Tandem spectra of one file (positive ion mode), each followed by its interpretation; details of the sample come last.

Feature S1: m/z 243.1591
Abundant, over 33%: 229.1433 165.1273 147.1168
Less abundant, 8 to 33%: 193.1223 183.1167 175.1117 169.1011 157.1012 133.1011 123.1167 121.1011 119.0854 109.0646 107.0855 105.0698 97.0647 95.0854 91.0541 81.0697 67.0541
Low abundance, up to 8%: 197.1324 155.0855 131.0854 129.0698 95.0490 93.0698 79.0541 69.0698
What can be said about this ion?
Tentatively the lipid FA 12:2;O2 methyl ester (C13H22O4, [M+H]+). Retention 8.6 min.
Assigned peaks: 67.0541: C5H7+; 69.0698: C5H9+; 79.0541: C6H7+; 81.0697: C6H9+; 91.0541: C7H7+; 93.0698: C7H9+; 95.0490: C6H7O+; 95.0854: C7H11+; 97.0647: C6H9O+; 105.0698: C8H9+; 107.0855: C8H11+; 109.0646: C7H9O+; 119.0854: C9H11+; 121.1011: C9H13+; 123.1167: C9H15+; 129.0698: C10H9+; 131.0854: C10H11+; 133.1011: C10H13+; 147.1168: C11H15+ (loss of C2H8O4); 155.0855: C12H11+ (loss of CH12O4); 157.1012: C12H13+ (loss of CH10O4); 165.1273: C11H17O+ (loss of C2H6O3); 175.1117: C12H15O+ (loss of CH8O3); 193.1223: C12H17O2+ (loss of CH6O2); 229.1433: C12H21O4+ (loss of CH2)

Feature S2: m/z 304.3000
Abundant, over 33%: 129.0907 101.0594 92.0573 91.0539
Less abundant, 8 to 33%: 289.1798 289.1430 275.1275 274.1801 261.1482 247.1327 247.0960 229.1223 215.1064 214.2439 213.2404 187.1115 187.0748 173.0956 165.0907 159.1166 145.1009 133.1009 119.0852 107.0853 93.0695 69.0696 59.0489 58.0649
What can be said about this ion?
The ion is C21H38N+. A better scan would help confirm this. Much of the strong signal is not assigned to this ion. Retention 8.7 min.

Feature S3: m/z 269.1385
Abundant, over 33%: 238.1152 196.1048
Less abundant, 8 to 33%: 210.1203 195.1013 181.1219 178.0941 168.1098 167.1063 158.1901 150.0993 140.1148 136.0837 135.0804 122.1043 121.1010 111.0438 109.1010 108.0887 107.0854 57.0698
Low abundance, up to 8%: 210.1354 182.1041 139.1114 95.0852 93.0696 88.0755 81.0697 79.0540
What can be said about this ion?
The ion is C14H21O5+. A better scan would help confirm this. Much of the strong signal is not assigned to this ion. Retention 8.8 min.

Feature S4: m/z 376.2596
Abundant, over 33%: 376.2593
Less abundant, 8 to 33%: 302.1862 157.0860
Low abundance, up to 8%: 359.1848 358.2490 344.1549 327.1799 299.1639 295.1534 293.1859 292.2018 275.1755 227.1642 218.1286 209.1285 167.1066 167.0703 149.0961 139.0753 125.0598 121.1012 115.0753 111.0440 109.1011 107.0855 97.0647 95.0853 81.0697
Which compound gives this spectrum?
Tentatively CC(C)(C)C(=O)Nc1cc(NC(=O)C(C)(C)C)cc(NC(=O)C(C)(C)C)c1 or a related isomer (C21H33N3O3, [M+H]+). Retention 9.0 min.
Chance of each structure for C21H33N3O3 [M+H]+: CC(C)(C)C(=O)Nc1cc(NC(=O)C(C)(C)C)cc(NC(=O)C(C)(C)C)c1 (0.16); none of these (0.84)
Assigned peaks: 81.0697: C6H9+; 95.0853: C7H11+; 97.0647: C6H9O+; 107.0855: C8H11+; 109.1011: C8H13+; 111.0440: C6H7O2+; 115.0753: C6H11O2+; 121.1012: C9H13+; 125.0598: C7H9O2+; 139.0753: C8H11O2+; 149.0961: C10H13O+; 157.0860: C8H13O3+; 167.0703: C9H11O3+; 167.1066: C10H15O2+; 209.1285: C11H17N2O2+; 218.1286: C12H16N3O+; 227.1642: C13H23O3+; 275.1755: C16H23N2O2+; 292.2018: C16H26N3O2+ (loss of C5H8O); 293.1859: C16H25N2O3+ (loss of C5H9N); 302.1862: C17H24N3O2+ (loss of C4H10O); 358.2490: C21H32N3O2+ (loss of H2O); 376.2593: precursor

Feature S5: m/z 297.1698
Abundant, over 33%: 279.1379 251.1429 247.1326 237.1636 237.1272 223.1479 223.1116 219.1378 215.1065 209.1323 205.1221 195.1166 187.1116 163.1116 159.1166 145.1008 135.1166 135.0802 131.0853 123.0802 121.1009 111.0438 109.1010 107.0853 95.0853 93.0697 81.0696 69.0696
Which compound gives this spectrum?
The ion is C16H25O5+. This ion alone may not settle the call. Retention 9.0 min.
Assigned peaks: 69.0696: C5H9+; 81.0696: C6H9+; 93.0697: C7H9+; 95.0853: C7H11+; 107.0853: C8H11+; 109.1010: C8H13+; 111.0438: C6H7O2+; 121.1009: C9H13+; 123.0802: C8H11O+; 131.0853: C10H11+; 135.0802: C9H11O+; 135.1166: C10H15+; 145.1008: C11H13+; 159.1166: C12H15+; 163.1116: C11H15O+; 187.1116: C13H15O+; 195.1166: C15H15+; 205.1221: C13H17O2+ (loss of C3H8O3); 215.1065: C14H15O2+ (loss of C2H10O3); 219.1378: C14H19O2+ (loss of C2H6O3); 247.1326: C15H19O3+ (loss of CH6O2)

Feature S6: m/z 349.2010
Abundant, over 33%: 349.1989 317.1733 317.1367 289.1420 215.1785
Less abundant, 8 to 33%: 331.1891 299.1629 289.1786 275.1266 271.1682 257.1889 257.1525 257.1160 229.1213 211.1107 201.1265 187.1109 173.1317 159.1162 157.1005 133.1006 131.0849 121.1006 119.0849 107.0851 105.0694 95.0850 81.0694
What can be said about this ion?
Ion C20H29O5+, likely [M+H]+ of C20H28O5; structure open. Retention 9.1 min.
Assigned peaks: 81.0694: C6H9+; 95.0850: C7H11+; 105.0694: C8H9+; 107.0851: C8H11+; 119.0849: C9H11+; 121.1006: C9H13+; 131.0849: C10H11+; 133.1006: C10H13+; 157.1005: C12H13+; 159.1162: C12H15+; 173.1317: C13H17+; 187.1109: C13H15O+; 201.1265: C14H17O+; 215.1785: C16H23+; 229.1213: C15H17O2+; 257.1525: C17H21O2+ (loss of C3H8O3); 257.1889: C18H25O+ (loss of C2H4O4); 271.1682: C18H23O2+ (loss of C2H6O3); 275.1266: C16H19O4+ (loss of C4H10O); 289.1786: C18H25O3+ (loss of C2H4O2); 299.1629: C19H23O3+ (loss of CH6O2); 317.1733: C19H25O4+ (loss of CH4O); 331.1891: C20H27O4+ (loss of H2O); 349.1989: precursor

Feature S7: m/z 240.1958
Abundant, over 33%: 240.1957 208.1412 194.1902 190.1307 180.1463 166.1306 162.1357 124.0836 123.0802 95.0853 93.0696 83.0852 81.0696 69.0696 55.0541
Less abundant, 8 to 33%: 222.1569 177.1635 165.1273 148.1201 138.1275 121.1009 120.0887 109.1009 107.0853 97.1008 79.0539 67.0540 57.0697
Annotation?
The ion is C14H26NO2+. Retention 9.1 min.
Assigned peaks: 55.0541: C4H7+; 57.0697: C4H9+; 67.0540: C5H7+; 69.0696: C5H9+; 79.0539: C6H7+; 81.0696: C6H9+; 83.0852: C6H11+; 93.0696: C7H9+; 95.0853: C7H11+; 97.1008: C7H13+; 107.0853: C8H11+; 109.1009: C8H13+; 121.1009: C9H13+; 123.0802: C8H11O+; 138.1275: C9H16N+; 165.1273: C11H17O+ (loss of C3H9NO); 177.1635: C13H21+ (loss of CH5NO2); 194.1902: C13H24N+ (loss of CH2O2); 240.1957: precursor

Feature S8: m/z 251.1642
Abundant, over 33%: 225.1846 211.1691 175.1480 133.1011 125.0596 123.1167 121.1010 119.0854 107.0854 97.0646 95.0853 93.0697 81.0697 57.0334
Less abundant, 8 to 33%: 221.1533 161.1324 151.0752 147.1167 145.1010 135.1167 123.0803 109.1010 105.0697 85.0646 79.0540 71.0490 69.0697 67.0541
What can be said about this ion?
Ion C15H23O3+, likely [M+H]+ of C15H22O3; structure open. Retention 9.2 min.
Assigned peaks: 57.0334: C3H5O+; 67.0541: C5H7+; 69.0697: C5H9+; 71.0490: C4H7O+; 79.0540: C6H7+; 81.0697: C6H9+; 85.0646: C5H9O+; 93.0697: C7H9+; 95.0853: C7H11+; 97.0646: C6H9O+; 105.0697: C8H9+; 107.0854: C8H11+; 109.1010: C8H13+; 119.0854: C9H11+; 121.1010: C9H13+; 123.0803: C8H11O+; 123.1167: C9H15+; 125.0596: C7H9O2+; 133.1011: C10H13+; 135.1167: C10H15+; 145.1010: C11H13+; 147.1167: C11H15+; 151.0752: C9H11O2+; 161.1324: C12H17+ (loss of C3H6O3); 175.1480: C13H19+ (loss of C2H4O3); 221.1533: C14H21O2+ (loss of CH2O)

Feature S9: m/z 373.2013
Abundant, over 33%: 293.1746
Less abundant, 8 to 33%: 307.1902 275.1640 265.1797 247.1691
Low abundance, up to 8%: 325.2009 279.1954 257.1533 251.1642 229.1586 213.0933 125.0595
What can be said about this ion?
Tentative composition C22H29O5+. Retention 9.3 min.
Assigned peaks: 247.1691: C16H23O2+; 265.1797: C16H25O3+; 275.1640: C17H23O3+ (loss of C5H6O2); 293.1746: C17H25O4+ (loss of C5H4O); 307.1902: C18H27O4+ (loss of C4H2O)

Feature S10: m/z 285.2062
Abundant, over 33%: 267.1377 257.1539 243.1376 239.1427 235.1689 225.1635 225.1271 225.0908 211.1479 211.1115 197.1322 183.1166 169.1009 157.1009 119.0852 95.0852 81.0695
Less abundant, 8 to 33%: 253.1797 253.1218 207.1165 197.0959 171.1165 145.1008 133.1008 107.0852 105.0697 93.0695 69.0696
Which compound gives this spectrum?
Ion C16H29O4+, likely [M+H]+ of C16H28O4; structure open. Retention 9.4 min.
Assigned peaks: 69.0696: C5H9+; 81.0695: C6H9+; 93.0695: C7H9+; 95.0852: C7H11+; 105.0697: C8H9+; 107.0852: C8H11+; 119.0852: C9H11+; 133.1008: C10H13+; 145.1008: C11H13+; 169.1009: C13H13+; 171.1165: C13H15+; 183.1166: C14H15+; 197.1322: C15H17+ (loss of CH12O4); 235.1689: C15H23O2+ (loss of CH6O2); 253.1797: C15H25O3+ (loss of CH4O)

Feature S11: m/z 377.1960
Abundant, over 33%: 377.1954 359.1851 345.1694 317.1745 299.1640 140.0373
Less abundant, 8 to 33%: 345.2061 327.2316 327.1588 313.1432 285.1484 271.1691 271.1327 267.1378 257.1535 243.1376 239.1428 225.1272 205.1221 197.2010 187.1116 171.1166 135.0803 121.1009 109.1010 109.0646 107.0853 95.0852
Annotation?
Ion C21H29O6+, likely [M+H]+ of C21H28O6; structure open. Retention 9.4 min.
Assigned peaks: 95.0852: C7H11+; 107.0853: C8H11+; 109.0646: C7H9O+; 109.1010: C8H13+; 121.1009: C9H13+; 135.0803: C9H11O+; 171.1166: C13H15+; 187.1116: C13H15O+; 205.1221: C13H17O2+; 225.1272: C16H17O+; 239.1428: C17H19O+; 243.1376: C16H19O2+; 257.1535: C17H21O2+; 267.1378: C18H19O2+; 271.1327: C17H19O3+; 271.1691: C18H23O2+; 285.1484: C18H21O3+ (loss of C3H8O3); 299.1640: C19H23O3+ (loss of C2H6O3); 313.1432: C19H21O4+ (loss of C2H8O2); 317.1745: C19H25O4+ (loss of C2H4O2); 327.1588: C20H23O4+ (loss of CH6O2); 345.1694: C20H25O5+ (loss of CH4O); 359.1851: C21H27O5+ (loss of H2O); 377.1954: precursor

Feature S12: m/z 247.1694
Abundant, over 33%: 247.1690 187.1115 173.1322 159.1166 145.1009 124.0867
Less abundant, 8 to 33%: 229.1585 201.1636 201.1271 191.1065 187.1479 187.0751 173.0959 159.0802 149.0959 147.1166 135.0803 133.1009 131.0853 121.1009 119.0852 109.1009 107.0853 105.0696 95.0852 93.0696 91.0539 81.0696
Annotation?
The ion is C16H23O2+. Retention 9.7 min.
Assigned peaks: 81.0696: C6H9+; 91.0539: C7H7+; 93.0696: C7H9+; 95.0852: C7H11+; 105.0696: C8H9+; 107.0853: C8H11+; 109.1009: C8H13+; 119.0852: C9H11+; 121.1009: C9H13+; 131.0853: C10H11+; 133.1009: C10H13+; 135.0803: C9H11O+; 145.1009: C11H13+; 147.1166: C11H15+; 149.0959: C10H13O+ (loss of C6H10O); 159.0802: C11H11O+ (loss of C5H12O); 159.1166: C12H15+ (loss of C4H8O2); 173.0959: C12H13O+ (loss of C4H10O); 173.1322: C13H17+ (loss of C3H6O2); 187.1115: C13H15O+ (loss of C3H8O); 187.1479: C14H19+ (loss of C2H4O2); 191.1065: C12H15O2+ (loss of C4H8); 201.1271: C14H17O+ (loss of C2H6O); 201.1636: C15H21+ (loss of CH2O2); 229.1585: C16H21O+ (loss of H2O); 247.1690: precursor

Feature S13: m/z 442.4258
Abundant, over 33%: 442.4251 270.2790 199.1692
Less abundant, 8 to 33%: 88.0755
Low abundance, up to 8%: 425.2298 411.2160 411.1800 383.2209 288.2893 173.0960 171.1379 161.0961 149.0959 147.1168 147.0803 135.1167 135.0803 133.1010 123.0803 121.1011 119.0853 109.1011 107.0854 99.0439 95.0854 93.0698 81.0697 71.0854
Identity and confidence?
Tentative composition C27H56NO3+. Retention 9.7 min.
Assigned peaks: 81.0697: C6H9+; 88.0755: C4H10NO+; 95.0854: C7H11+; 99.0439: C5H7O2+; 121.1011: C9H13+; 199.1692: C12H23O2+; 270.2790: C17H36NO+; 442.4251: precursor

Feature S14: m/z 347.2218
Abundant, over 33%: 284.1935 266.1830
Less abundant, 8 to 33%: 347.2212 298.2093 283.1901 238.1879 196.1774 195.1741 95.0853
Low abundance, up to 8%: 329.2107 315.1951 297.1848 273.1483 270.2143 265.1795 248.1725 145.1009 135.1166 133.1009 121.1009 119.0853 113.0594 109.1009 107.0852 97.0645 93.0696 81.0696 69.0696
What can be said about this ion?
Ion C21H31O4+, likely [M+H]+ of C21H30O4; structure open. Much of the strong signal is not assigned to this ion. Retention 10.1 min.

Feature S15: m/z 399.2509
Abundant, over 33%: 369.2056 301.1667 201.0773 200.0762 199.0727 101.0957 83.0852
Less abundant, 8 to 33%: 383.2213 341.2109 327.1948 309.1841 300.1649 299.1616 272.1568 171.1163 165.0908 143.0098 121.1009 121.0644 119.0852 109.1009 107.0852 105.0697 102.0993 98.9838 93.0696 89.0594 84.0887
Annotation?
The ion is C18H40O7P+. A better scan would help confirm this. Retention 10.2 min.
Assigned peaks: 83.0852: C6H11+; 89.0594: C4H9O2+; 93.0696: C7H9+; 98.9838: H4O4P+; 101.0957: C6H13O+; 105.0697: C8H9+; 107.0852: C8H11+; 109.1009: C8H13+; 119.0852: C9H11+; 121.0644: C8H9O+; 121.1009: C9H13+; 143.0098: C2H8O5P+; 165.0908: C10H13O2+; 171.1163: C13H15+; 199.0727: C6H16O5P+; 299.1616: C12H28O6P+

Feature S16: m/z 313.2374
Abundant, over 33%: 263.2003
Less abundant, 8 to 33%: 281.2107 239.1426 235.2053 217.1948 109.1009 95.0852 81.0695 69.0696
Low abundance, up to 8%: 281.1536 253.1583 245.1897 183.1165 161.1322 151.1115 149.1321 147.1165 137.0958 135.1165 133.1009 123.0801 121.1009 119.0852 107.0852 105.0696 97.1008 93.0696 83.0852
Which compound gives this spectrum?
Ion C18H33O4+, likely [M+H]+ of C18H32O4; structure open. Retention 10.4 min.
Assigned peaks: 69.0696: C5H9+; 81.0695: C6H9+; 83.0852: C6H11+; 93.0696: C7H9+; 95.0852: C7H11+; 97.1008: C7H13+; 105.0696: C8H9+; 107.0852: C8H11+; 109.1009: C8H13+; 119.0852: C9H11+; 121.1009: C9H13+; 123.0801: C8H11O+; 133.1009: C10H13+; 135.1165: C10H15+; 137.0958: C9H13O+; 147.1165: C11H15+; 149.1321: C11H17+; 151.1115: C10H15O+; 161.1322: C12H17+; 217.1948: C16H25+ (loss of C2H8O4); 235.2053: C16H27O+ (loss of C2H6O3); 245.1897: C17H25O+ (loss of CH8O3); 263.2003: C17H27O2+ (loss of CH6O2); 281.2107: C17H29O3+ (loss of CH4O)

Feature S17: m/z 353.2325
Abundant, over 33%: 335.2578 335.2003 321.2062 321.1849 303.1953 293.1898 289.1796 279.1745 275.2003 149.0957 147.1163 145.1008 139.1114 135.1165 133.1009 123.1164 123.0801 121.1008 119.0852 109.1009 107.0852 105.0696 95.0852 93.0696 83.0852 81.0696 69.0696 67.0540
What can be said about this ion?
Ion C20H33O5+, likely [M+H]+ of C20H32O5; structure open. Retention 10.4 min.
Assigned peaks: 67.0540: C5H7+; 69.0696: C5H9+; 81.0696: C6H9+; 83.0852: C6H11+; 93.0696: C7H9+; 95.0852: C7H11+; 105.0696: C8H9+; 107.0852: C8H11+; 109.1009: C8H13+; 119.0852: C9H11+; 121.1008: C9H13+; 123.0801: C8H11O+; 123.1164: C9H15+; 133.1009: C10H13+; 135.1165: C10H15+; 139.1114: C9H15O+; 145.1008: C11H13+; 147.1163: C11H15+; 149.0957: C10H13O+; 275.2003: C18H27O2+ (loss of C2H6O3); 289.1796: C18H25O3+ (loss of C2H8O2); 303.1953: C19H27O3+ (loss of CH6O2); 321.2062: C19H29O4+ (loss of CH4O)

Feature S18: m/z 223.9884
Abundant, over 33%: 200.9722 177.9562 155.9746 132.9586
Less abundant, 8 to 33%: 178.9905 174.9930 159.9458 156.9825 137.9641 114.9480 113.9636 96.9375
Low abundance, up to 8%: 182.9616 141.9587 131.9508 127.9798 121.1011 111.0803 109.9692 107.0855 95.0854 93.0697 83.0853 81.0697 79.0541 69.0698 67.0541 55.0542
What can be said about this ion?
Reads as inorganic or metal-containing ion. Retention 10.4 min.

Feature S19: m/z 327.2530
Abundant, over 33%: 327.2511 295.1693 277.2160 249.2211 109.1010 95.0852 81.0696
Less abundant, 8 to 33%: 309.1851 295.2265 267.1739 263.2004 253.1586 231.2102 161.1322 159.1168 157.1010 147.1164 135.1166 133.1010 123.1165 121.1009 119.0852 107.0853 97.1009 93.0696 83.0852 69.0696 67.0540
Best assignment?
The ion is C19H35O4+. Retention 10.6 min.
Assigned peaks: 67.0540: C5H7+; 69.0696: C5H9+; 81.0696: C6H9+; 83.0852: C6H11+; 93.0696: C7H9+; 95.0852: C7H11+; 97.1009: C7H13+; 107.0853: C8H11+; 109.1010: C8H13+; 119.0852: C9H11+; 121.1009: C9H13+; 123.1165: C9H15+; 133.1010: C10H13+; 135.1166: C10H15+; 147.1164: C11H15+; 157.1010: C12H13+; 159.1168: C12H15+; 161.1322: C12H17+; 231.2102: C17H27+ (loss of C2H8O4); 249.2211: C17H29O+ (loss of C2H6O3); 263.2004: C17H27O2+ (loss of C2H8O2); 277.2160: C18H29O2+ (loss of CH6O2); 295.2265: C18H31O3+ (loss of CH4O); 327.2511: precursor

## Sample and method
Acquired on: Orbitrap Fusion Lumos
Preparation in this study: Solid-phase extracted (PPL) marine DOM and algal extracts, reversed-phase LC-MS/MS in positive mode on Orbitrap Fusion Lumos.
Material: marine dissolved organic matter
Method: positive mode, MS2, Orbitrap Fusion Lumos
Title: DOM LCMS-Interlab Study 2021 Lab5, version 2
